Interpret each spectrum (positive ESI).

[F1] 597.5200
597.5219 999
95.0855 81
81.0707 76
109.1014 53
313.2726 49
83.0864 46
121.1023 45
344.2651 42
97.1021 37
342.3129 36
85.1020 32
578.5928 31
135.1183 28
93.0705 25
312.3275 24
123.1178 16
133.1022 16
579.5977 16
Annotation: Low-mass fragments fit 109.1014 C8H13+, 97.1021 C7H13+, 95.0855 C7H11+, 93.0705 C7H9+, 85.1020 C6H13+, 83.0864 C6H11+, 81.0707 C6H9+. Candidate ion formulas, none certain: C35H69N2O5+ 0.38. Retention 597 s.

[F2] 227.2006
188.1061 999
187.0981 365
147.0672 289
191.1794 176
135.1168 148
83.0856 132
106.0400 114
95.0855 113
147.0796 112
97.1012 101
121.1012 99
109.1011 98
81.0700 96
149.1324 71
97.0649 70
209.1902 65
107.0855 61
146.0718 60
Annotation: Composition C14H27O2+; not identified further. Some main peaks are unassigned, so the spectrum may be mixed. Retention 596 s.

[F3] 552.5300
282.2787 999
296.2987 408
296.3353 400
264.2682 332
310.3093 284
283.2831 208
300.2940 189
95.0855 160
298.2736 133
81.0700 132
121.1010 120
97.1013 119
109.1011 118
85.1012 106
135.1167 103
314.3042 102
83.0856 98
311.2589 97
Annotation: Low-mass fragments fit 109.1011 C8H13+, 97.1013 C7H13+, 95.0855 C7H11+, 85.1012 C6H13+, 83.0856 C6H11+, 81.0700 C6H9+. Retention 591 s.

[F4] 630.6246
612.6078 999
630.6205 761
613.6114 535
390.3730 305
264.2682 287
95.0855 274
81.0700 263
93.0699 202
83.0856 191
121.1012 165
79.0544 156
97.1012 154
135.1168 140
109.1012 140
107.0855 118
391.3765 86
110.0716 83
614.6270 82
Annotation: Low-mass fragments fit 109.1012 C8H13+, 107.0855 C8H11+, 97.1012 C7H13+, 95.0855 C7H11+, 93.0699 C7H9+, 83.0856 C6H11+, 81.0700 C6H9+, 79.0544 C6H7+. Retention 596 s.

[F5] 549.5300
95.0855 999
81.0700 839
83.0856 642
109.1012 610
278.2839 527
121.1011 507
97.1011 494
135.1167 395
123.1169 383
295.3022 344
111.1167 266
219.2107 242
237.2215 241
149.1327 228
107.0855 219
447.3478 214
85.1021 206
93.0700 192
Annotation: Low-mass fragments fit 111.1167 C8H15+, 109.1012 C8H13+, 107.0855 C8H11+, 97.1011 C7H13+, 95.0855 C7H11+, 93.0700 C7H9+, 85.1021 C6H13+, 83.0856 C6H11+, 81.0700 C6H9+. Retention 599 s.

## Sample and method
Listed for the study as a whole: Homo sapiens, Propionibacterium acnes
Instrument: Q Exactive
Preparation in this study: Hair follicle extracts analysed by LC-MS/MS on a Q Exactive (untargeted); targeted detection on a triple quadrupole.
This injection: material: hair follicle extract
Data set: hair follicles propimycin detection
